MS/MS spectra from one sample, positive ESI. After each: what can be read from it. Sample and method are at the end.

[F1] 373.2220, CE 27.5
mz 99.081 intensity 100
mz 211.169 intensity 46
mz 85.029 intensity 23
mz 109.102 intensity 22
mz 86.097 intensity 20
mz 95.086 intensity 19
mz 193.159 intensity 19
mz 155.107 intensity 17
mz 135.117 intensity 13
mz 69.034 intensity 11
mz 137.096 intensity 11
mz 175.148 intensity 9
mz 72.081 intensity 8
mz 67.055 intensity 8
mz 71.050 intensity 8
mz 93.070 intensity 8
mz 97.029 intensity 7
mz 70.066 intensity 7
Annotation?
Neutral losses: C6H10O5 to 211.169, C6H12O6 to 193.159. Fragments with one fitting formula: 155.107 C9H15O2+, 137.096 C9H13O+, 135.117 C10H15+, 109.102 C8H13+, 99.081 C6H11O+, 97.029 C5H5O2+, 95.086 C7H11+, 93.070 C7H9+, 85.029 C4H5O2+, 72.081 C4H10N+, 69.034 C4H5O+. No formula scored well. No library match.

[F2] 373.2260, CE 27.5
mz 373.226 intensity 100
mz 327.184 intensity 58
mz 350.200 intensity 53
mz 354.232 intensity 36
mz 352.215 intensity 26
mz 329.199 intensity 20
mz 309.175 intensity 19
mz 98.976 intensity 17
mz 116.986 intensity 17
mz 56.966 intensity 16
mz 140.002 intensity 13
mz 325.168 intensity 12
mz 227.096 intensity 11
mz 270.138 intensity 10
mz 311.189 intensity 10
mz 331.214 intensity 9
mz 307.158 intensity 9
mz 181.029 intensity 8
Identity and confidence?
Neutral losses: C2H6O to 327.184. No formula scored well. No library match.

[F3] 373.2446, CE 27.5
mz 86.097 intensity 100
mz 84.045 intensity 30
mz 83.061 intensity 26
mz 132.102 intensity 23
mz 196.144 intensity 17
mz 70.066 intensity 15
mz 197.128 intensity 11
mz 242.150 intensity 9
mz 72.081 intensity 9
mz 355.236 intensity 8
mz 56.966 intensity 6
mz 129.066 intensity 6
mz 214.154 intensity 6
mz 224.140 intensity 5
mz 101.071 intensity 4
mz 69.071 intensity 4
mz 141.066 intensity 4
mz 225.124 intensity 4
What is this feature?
Tentatively Gln-Leu-Ile, CCC(C)C(NC(=O)C(CC(C)C)NC(=O)C(N)CCC(N)=O)C(=O)O or a related isomer (C17H32N4O5, [M+H]+).
Assigned peaks: 242.150 C11H20N3O3+ | 224.140 C11H18N3O2+ | 214.154 C10H20N3O2+ | 197.128 C10H17N2O2+ | 196.144 C10H18N3O+ | 132.102 C6H14NO2+ | 129.066 C5H9N2O2+ | 101.071 C4H9N2O+ | 86.097 C5H12N+ | 84.045 C4H6NO+ | 83.061 C4H7N2+ | 72.081 C4H10N+ | 70.066 C4H8N+ | 69.071 C5H9+
Candidates for C17H32N4O5 [M+H]+, with the chance of each: 0.08 Gln-Ile-Leu, CCC(C)C(NC(=O)C(N)CCC(N)=O)C(=O)NC(CC(C)C)C(=O)O | 0.05 Gln-Leu-Ile, CCC(C)C(NC(=O)C(CC(C)C)NC(=O)C(N)CCC(N)=O)C(=O)O | 0.05 Gln-Leu-Leu, CC(C)CC(NC(=O)C(CC(C)C)NC(=O)C(N)CCC(N)=O)C(=O)O | 0.82 none of these

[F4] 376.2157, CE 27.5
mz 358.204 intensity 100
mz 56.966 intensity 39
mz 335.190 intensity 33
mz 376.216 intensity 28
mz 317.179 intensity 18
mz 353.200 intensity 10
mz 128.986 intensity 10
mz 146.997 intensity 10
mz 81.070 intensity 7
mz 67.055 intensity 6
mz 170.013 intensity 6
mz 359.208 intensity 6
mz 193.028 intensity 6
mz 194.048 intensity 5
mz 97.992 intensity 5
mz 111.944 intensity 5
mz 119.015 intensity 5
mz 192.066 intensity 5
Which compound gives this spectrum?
Neutral losses: H2O to 358.204. Fragments with one fitting formula: 81.070 C6H9+. No formula scored well. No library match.

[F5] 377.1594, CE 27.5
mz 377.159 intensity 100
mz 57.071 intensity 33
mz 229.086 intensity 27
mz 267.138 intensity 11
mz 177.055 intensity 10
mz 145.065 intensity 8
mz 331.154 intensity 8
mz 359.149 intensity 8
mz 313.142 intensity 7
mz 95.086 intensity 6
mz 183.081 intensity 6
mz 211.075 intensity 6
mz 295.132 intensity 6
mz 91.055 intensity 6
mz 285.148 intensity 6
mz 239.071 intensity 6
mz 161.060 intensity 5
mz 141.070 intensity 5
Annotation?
Likely formula C20H24O7 ([M+H]+, ion C20H25O7+).
Assigned peaks: 377.159 precursor | 359.149 C20H23O6+ | 331.154 C19H23O5+ | 267.138 C18H19O2+ | 229.086 C14H13O3+ | 211.075 C14H11O2+ | 183.081 C13H11O+ | 177.055 C10H9O3+ | 161.060 C10H9O2+ | 145.065 C10H9O+ | 141.070 C11H9+ | 95.086 C7H11+ | 91.055 C7H7+ | 57.071 C4H9+
Candidates for C20H24O7 [M+H]+, with the chance of each: 0.10 CC1=C2C=C3OC4OC(=O)C(O)C45C(C(C)(C)C)CC(O)C35CC2OC1=O | 0.90 none of these

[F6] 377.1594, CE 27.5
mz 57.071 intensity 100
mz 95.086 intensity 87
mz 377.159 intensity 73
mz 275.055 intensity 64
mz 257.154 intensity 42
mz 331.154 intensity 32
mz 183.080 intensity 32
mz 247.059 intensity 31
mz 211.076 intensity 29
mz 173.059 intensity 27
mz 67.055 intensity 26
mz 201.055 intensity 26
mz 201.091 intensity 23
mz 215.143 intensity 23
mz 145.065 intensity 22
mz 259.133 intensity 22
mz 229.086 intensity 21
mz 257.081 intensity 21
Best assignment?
Likely formula C20H24O7 ([M+H]+, ion C20H25O7+).
Assigned peaks: 377.159 precursor | 331.154 C19H23O5+ | 275.055 C14H11O6+ | 259.133 C16H19O3+ | 257.154 C17H21O2+ | 257.081 C15H13O4+ | 229.086 C14H13O3+ | 215.143 C15H19O+ | 211.076 C14H11O2+ | 201.091 C13H13O2+ | 201.055 C12H9O3+ | 183.080 C13H11O+ | 173.059 C11H9O2+ | 145.065 C10H9O+ | 95.086 C7H11+ | 67.055 C5H7+ | 57.071 C4H9+
Candidates for C20H24O7 [M+H]+, with the chance of each: 0.21 CC1=C2C=C3OC4OC(=O)C(O)C45C(C(C)(C)C)CC(O)C35CC2OC1=O | 0.16 CC1C(=O)OC2CC34C5CC(C(C)(C)C)C36C=COC6OC4(C(=O)O5)C21O | 0.08 CC1C(=O)OC2CC34C5CC(C(C)(C)C)C36CC(=O)OC6OC4(C(=O)O5)C21 | 0.55 none of these

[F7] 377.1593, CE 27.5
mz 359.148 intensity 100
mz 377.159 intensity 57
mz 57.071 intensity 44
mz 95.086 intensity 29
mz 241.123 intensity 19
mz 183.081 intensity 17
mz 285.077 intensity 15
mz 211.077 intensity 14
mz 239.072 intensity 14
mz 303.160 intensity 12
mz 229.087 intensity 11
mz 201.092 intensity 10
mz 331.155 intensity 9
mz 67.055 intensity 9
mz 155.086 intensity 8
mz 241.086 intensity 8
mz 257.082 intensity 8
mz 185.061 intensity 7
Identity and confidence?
Likely formula C20H24O7 ([M+H]+, ion C20H25O7+).
Assigned peaks: 377.159 precursor | 359.148 C20H23O6+ | 331.155 C19H23O5+ | 303.160 C18H23O4+ | 241.123 C16H17O2+ | 241.086 C15H13O3+ | 229.087 C14H13O3+ | 211.077 C14H11O2+ | 201.092 C13H13O2+ | 185.061 C12H9O2+ | 183.081 C13H11O+ | 155.086 C12H11+ | 95.086 C7H11+ | 67.055 C5H7+ | 57.071 C4H9+
Candidates for C20H24O7 [M+H]+, with the chance of each: 0.28 CC1C(=O)OC2CC34C5CC(C(C)(C)C)C36C=COC6OC4(C(=O)O5)C21O | 0.20 CC1=C2C=C3OC4OC(=O)C(O)C45C(C(C)(C)C)CC(O)C35CC2OC1=O | 0.13 CC1C(=O)OC2CC34C5CC(C(C)(C)C)C36CC(=O)OC6OC4(C(=O)O5)C21 | 0.39 none of these

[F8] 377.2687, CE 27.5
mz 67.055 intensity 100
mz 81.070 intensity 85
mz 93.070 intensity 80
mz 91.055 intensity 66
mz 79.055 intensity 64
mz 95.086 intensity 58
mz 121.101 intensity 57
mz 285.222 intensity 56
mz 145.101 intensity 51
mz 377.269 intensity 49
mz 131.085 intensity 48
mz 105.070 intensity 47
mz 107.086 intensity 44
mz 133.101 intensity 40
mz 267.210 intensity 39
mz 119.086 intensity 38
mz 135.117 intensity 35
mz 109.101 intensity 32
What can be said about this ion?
Likely the lipid MG 20:5 (C23H36O4, [M+H]+).
Assigned peaks: 377.269 precursor | 285.222 C20H29O+ | 267.210 C20H27+ | 145.101 C11H13+ | 135.117 C10H15+ | 133.101 C10H13+ | 131.085 C10H11+ | 121.101 C9H13+ | 119.086 C9H11+ | 109.101 C8H13+ | 107.086 C8H11+ | 105.070 C8H9+ | 95.086 C7H11+ | 93.070 C7H9+ | 91.055 C7H7+ | 81.070 C6H9+ | 79.055 C6H7+ | 67.055 C5H7+

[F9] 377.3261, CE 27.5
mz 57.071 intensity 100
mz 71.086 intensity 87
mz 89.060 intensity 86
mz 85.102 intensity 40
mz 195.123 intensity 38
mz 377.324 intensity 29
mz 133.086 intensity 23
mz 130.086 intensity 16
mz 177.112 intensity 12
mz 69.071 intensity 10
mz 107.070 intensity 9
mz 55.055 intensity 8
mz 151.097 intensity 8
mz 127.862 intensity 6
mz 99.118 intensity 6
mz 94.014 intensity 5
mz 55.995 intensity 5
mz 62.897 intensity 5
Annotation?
Tentatively 2-[2-[2-(2-tridecoxyethoxy)ethoxy]ethoxy]ethanol, CCCCCCCCCCCCCOCCOCCOCCOCCO or a related isomer (C21H44O5, [M+H]+).
Assigned peaks: 377.324 precursor | 195.123 C8H19O5+ | 151.097 C6H15O4+ | 107.070 C4H11O3+ | 99.118 C7H15+ | 85.102 C6H13+ | 71.086 C5H11+ | 69.071 C5H9+ | 57.071 C4H9+ | 55.055 C4H7+
Candidates for C21H44O5 [M+H]+, with the chance of each: 0.57 2-[2-[2-(2-tridecoxyethoxy)ethoxy]ethoxy]ethanol, CCCCCCCCCCCCCOCCOCCOCCOCCO | 0.43 none of these

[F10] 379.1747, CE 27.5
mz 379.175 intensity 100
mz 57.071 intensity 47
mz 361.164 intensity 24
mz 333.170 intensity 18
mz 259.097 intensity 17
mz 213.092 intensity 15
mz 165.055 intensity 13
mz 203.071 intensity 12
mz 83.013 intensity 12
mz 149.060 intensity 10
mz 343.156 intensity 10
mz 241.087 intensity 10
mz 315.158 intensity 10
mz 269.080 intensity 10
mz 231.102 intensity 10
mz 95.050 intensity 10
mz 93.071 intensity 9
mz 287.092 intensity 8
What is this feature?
Likely formula C20H26O7 ([M+H]+, ion C20H27O7+).
Assigned peaks: 379.175 precursor | 361.164 C20H25O6+ | 333.170 C19H25O5+ | 259.097 C15H15O4+ | 231.102 C14H15O3+ | 213.092 C14H13O2+ | 203.071 C12H11O3+ | 165.055 C9H9O3+ | 149.060 C9H9O2+ | 95.050 C6H7O+ | 93.071 C7H9+ | 83.013 C4H3O2+ | 57.071 C4H9+

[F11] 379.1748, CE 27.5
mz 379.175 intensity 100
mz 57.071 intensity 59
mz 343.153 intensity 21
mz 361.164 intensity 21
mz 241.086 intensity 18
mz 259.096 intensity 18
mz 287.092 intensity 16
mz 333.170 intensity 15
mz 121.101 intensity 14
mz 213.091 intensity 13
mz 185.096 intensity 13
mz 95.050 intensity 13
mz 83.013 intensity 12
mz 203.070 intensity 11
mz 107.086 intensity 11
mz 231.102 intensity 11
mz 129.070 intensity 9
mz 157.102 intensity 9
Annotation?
Likely formula C20H26O7 ([M+H]+, ion C20H27O7+).
Assigned peaks: 379.175 precursor | 361.164 C20H25O6+ | 333.170 C19H25O5+ | 259.096 C15H15O4+ | 231.102 C14H15O3+ | 213.091 C14H13O2+ | 203.070 C12H11O3+ | 185.096 C13H13O+ | 157.102 C12H13+ | 129.070 C10H9+ | 121.101 C9H13+ | 107.086 C8H11+ | 95.050 C6H7O+ | 83.013 C4H3O2+ | 57.071 C4H9+

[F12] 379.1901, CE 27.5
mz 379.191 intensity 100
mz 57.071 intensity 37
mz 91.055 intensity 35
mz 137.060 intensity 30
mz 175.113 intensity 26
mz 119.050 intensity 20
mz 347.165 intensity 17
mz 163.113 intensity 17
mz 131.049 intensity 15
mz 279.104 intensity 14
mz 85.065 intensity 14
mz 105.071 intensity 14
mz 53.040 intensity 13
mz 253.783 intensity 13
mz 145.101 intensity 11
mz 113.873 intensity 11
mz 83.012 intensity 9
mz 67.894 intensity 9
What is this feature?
Best ion formula, uncertain: C24H27O4+.
Assigned peaks: 379.191 precursor | 347.165 C23H23O3+ | 175.113 C12H15O+ | 163.113 C11H15O+ | 145.101 C11H13+ | 137.060 C8H9O2+ | 131.049 C9H7O+ | 119.050 C8H7O+ | 105.071 C8H9+ | 91.055 C7H7+ | 85.065 C5H9O+ | 57.071 C4H9+ | 53.040 C4H5+

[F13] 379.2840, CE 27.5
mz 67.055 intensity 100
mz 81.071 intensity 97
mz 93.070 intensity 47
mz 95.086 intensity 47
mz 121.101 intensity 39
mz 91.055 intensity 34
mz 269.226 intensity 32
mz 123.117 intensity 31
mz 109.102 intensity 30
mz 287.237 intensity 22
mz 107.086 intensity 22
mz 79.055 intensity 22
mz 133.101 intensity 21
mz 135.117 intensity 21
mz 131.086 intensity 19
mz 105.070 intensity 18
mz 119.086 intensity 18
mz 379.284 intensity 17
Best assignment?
Best ion formula, uncertain: C23H39O4+.
Assigned peaks: 379.284 precursor | 287.237 C20H31O+ | 269.226 C20H29+ | 135.117 C10H15+ | 133.101 C10H13+ | 131.086 C10H11+ | 123.117 C9H15+ | 121.101 C9H13+ | 119.086 C9H11+ | 109.102 C8H13+ | 107.086 C8H11+ | 105.070 C8H9+ | 95.086 C7H11+ | 93.070 C7H9+ | 91.055 C7H7+ | 81.071 C6H9+ | 79.055 C6H7+ | 67.055 C5H7+

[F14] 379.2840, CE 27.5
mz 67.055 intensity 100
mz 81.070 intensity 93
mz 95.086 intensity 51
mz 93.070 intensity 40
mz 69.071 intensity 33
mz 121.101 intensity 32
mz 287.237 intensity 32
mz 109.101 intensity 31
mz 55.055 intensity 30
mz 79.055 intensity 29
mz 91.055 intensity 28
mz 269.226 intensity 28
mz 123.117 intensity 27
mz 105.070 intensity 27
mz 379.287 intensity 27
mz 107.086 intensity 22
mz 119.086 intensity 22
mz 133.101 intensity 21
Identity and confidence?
Best ion formula, uncertain: C23H39O4+.
Assigned peaks: 379.287 precursor | 287.237 C20H31O+ | 269.226 C20H29+ | 133.101 C10H13+ | 123.117 C9H15+ | 121.101 C9H13+ | 119.086 C9H11+ | 109.101 C8H13+ | 107.086 C8H11+ | 105.070 C8H9+ | 95.086 C7H11+ | 93.070 C7H9+ | 91.055 C7H7+ | 81.070 C6H9+ | 79.055 C6H7+ | 69.071 C5H9+ | 67.055 C5H7+ | 55.055 C4H7+

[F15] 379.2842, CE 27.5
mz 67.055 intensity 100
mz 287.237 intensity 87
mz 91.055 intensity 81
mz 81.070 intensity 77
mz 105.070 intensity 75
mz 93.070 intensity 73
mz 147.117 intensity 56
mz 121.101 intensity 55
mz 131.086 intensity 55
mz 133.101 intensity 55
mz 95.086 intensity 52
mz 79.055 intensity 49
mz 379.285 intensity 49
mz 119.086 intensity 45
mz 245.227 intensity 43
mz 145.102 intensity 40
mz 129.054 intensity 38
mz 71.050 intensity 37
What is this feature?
Tentatively the lipid MG 20:4 (C23H38O4, [M+H]+).
Assigned peaks: 379.285 precursor | 287.237 C20H31O+ | 245.227 C18H29+ | 147.117 C11H15+ | 145.102 C11H13+ | 133.101 C10H13+ | 131.086 C10H11+ | 129.054 C6H9O3+ | 121.101 C9H13+ | 119.086 C9H11+ | 105.070 C8H9+ | 95.086 C7H11+ | 93.070 C7H9+ | 91.055 C7H7+ | 81.070 C6H9+ | 79.055 C6H7+ | 71.050 C4H7O+ | 67.055 C5H7+

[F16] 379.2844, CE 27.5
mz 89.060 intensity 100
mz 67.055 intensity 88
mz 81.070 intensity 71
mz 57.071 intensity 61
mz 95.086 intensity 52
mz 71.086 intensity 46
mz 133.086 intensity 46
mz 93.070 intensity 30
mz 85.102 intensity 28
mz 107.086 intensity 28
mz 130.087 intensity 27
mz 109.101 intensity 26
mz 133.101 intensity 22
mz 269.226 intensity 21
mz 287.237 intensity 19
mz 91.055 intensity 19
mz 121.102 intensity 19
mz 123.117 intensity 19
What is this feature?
Likely formula C23H38O4 ([M+H]+, ion C23H39O4+).
Assigned peaks: 287.237 C20H31O+ | 269.226 C20H29+ | 133.101 C10H13+ | 123.117 C9H15+ | 121.102 C9H13+ | 109.101 C8H13+ | 107.086 C8H11+ | 95.086 C7H11+ | 93.070 C7H9+ | 91.055 C7H7+ | 85.102 C6H13+ | 81.070 C6H9+ | 71.086 C5H11+ | 67.055 C5H7+ | 57.071 C4H9+

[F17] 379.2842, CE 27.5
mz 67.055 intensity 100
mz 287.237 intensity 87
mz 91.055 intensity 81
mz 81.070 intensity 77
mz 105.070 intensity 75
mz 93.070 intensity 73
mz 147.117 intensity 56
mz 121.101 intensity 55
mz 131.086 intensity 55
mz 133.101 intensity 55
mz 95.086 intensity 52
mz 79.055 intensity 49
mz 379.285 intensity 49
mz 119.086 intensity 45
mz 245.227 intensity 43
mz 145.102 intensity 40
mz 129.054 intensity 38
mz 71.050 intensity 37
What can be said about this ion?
Tentatively the lipid MG 20:4 (C23H38O4, [M+H]+).
Assigned peaks: 379.285 precursor | 287.237 C20H31O+ | 245.227 C18H29+ | 147.117 C11H15+ | 145.102 C11H13+ | 133.101 C10H13+ | 131.086 C10H11+ | 129.054 C6H9O3+ | 121.101 C9H13+ | 119.086 C9H11+ | 105.070 C8H9+ | 95.086 C7H11+ | 93.070 C7H9+ | 91.055 C7H7+ | 81.070 C6H9+ | 79.055 C6H7+ | 71.050 C4H7O+ | 67.055 C5H7+

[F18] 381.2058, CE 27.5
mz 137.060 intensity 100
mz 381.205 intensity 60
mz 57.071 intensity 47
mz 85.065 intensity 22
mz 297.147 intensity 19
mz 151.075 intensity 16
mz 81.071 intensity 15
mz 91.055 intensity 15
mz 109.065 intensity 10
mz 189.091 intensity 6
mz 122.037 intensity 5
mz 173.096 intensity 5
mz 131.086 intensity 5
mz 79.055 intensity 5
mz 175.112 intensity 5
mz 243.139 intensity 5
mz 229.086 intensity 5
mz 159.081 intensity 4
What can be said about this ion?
Best ion formula, uncertain: C24H29O4+.
Assigned peaks: 381.205 precursor | 243.139 C16H19O2+ | 229.086 C14H13O3+ | 189.091 C12H13O2+ | 175.112 C12H15O+ | 173.096 C12H13O+ | 159.081 C11H11O+ | 151.075 C9H11O2+ | 137.060 C8H9O2+ | 131.086 C10H11+ | 109.065 C7H9O+ | 91.055 C7H7+ | 85.065 C5H9O+ | 81.071 C6H9+ | 79.055 C6H7+ | 57.071 C4H9+

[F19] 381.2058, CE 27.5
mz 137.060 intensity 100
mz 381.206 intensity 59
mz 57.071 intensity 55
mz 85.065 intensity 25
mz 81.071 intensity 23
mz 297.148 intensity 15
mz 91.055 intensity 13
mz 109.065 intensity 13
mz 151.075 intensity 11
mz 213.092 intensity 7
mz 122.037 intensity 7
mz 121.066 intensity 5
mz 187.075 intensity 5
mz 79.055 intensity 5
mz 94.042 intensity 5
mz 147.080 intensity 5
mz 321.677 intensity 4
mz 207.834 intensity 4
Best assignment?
Best ion formula, uncertain: C24H29O4+.
Assigned peaks: 381.206 precursor | 187.075 C12H11O2+ | 151.075 C9H11O2+ | 147.080 C10H11O+ | 137.060 C8H9O2+ | 121.066 C8H9O+ | 109.065 C7H9O+ | 91.055 C7H7+ | 85.065 C5H9O+ | 81.071 C6H9+ | 79.055 C6H7+ | 57.071 C4H9+

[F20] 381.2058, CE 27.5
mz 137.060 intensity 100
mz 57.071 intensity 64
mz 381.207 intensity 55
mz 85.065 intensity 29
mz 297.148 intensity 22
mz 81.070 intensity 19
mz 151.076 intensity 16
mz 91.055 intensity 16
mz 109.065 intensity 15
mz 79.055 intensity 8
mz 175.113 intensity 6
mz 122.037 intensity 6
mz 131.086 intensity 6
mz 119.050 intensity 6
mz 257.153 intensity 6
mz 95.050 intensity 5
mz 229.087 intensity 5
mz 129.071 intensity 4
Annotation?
Best ion formula, uncertain: C24H29O4+.
Assigned peaks: 381.207 precursor | 257.153 C17H21O2+ | 175.113 C12H15O+ | 151.076 C9H11O2+ | 137.060 C8H9O2+ | 131.086 C10H11+ | 119.050 C8H7O+ | 109.065 C7H9O+ | 95.050 C6H7O+ | 91.055 C7H7+ | 85.065 C5H9O+ | 81.070 C6H9+ | 79.055 C6H7+ | 57.071 C4H9+

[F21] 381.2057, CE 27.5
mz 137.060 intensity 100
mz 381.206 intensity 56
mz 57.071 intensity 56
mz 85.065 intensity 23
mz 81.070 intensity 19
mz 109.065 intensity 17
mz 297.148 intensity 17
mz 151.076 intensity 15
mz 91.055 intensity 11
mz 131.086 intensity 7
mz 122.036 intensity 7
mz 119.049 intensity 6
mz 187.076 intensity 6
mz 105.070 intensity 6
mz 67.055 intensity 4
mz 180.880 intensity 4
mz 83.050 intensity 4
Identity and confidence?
Best ion formula, uncertain: C24H29O4+.
Assigned peaks: 381.206 precursor | 297.148 C19H21O3+ | 187.076 C12H11O2+ | 151.076 C9H11O2+ | 137.060 C8H9O2+ | 131.086 C10H11+ | 119.049 C8H7O+ | 109.065 C7H9O+ | 105.070 C8H9+ | 91.055 C7H7+ | 85.065 C5H9O+ | 81.070 C6H9+ | 57.071 C4H9+

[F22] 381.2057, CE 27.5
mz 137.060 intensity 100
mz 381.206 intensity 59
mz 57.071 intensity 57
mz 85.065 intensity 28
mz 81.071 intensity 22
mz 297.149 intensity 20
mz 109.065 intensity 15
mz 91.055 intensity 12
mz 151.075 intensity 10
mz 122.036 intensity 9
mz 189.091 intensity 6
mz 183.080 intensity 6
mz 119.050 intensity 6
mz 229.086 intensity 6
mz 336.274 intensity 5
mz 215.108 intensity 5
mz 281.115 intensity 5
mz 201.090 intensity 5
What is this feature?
Best ion formula, uncertain: C24H29O4+.
Assigned peaks: 381.206 precursor | 297.149 C19H21O3+ | 229.086 C14H13O3+ | 201.090 C13H13O2+ | 189.091 C12H13O2+ | 183.080 C13H11O+ | 151.075 C9H11O2+ | 137.060 C8H9O2+ | 119.050 C8H7O+ | 109.065 C7H9O+ | 91.055 C7H7+ | 85.065 C5H9O+ | 81.071 C6H9+ | 57.071 C4H9+

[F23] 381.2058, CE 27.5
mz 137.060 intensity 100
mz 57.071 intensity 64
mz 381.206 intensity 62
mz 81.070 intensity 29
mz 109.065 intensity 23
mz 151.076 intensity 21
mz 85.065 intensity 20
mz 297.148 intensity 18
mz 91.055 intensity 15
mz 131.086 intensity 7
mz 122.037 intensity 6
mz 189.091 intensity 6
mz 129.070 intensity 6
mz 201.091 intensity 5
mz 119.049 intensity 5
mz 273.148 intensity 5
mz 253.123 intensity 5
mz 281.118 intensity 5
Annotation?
Best ion formula, uncertain: C24H29O4+.
Assigned peaks: 381.206 precursor | 297.148 C19H21O3+ | 281.118 C18H17O3+ | 273.148 C17H21O3+ | 253.123 C17H17O2+ | 201.091 C13H13O2+ | 189.091 C12H13O2+ | 151.076 C9H11O2+ | 137.060 C8H9O2+ | 131.086 C10H11+ | 129.070 C10H9+ | 119.049 C8H7O+ | 109.065 C7H9O+ | 91.055 C7H7+ | 85.065 C5H9O+ | 81.070 C6H9+ | 57.071 C4H9+

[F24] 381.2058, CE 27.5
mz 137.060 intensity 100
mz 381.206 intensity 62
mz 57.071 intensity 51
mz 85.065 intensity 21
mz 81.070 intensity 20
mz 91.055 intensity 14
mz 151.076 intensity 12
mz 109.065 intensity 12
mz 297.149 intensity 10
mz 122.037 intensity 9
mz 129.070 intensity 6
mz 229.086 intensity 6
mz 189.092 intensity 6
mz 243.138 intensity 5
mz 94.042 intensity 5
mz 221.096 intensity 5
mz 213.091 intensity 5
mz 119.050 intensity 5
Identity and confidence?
Best ion formula, uncertain: C24H29O4+.
Assigned peaks: 381.206 precursor | 297.149 C19H21O3+ | 243.138 C16H19O2+ | 229.086 C14H13O3+ | 221.096 C16H13O+ | 213.091 C14H13O2+ | 189.092 C12H13O2+ | 151.076 C9H11O2+ | 137.060 C8H9O2+ | 129.070 C10H9+ | 119.050 C8H7O+ | 109.065 C7H9O+ | 91.055 C7H7+ | 85.065 C5H9O+ | 81.070 C6H9+ | 57.071 C4H9+

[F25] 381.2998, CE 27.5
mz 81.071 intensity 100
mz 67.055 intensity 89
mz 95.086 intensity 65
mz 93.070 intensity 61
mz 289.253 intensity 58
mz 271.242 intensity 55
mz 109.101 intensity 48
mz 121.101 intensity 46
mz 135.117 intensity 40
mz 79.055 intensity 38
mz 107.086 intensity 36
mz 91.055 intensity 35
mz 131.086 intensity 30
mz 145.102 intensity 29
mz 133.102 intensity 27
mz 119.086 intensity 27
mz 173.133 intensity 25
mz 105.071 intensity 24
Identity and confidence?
Likely formula C23H40O4 ([M+H]+, ion C23H41O4+). Likely class: Glycerolipids.
Assigned peaks: 289.253 C20H33O+ | 271.242 C20H31+ | 173.133 C13H17+ | 145.102 C11H13+ | 135.117 C10H15+ | 133.102 C10H13+ | 131.086 C10H11+ | 121.101 C9H13+ | 119.086 C9H11+ | 109.101 C8H13+ | 107.086 C8H11+ | 105.071 C8H9+ | 95.086 C7H11+ | 93.070 C7H9+ | 91.055 C7H7+ | 81.071 C6H9+ | 79.055 C6H7+ | 67.055 C5H7+

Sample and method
Species named by the depositors: Ginkgo biloba
Instrument: Q Exactive
Data set: Reference metabolome of Ginkgo biloba, several tissues, redundant spectra removed
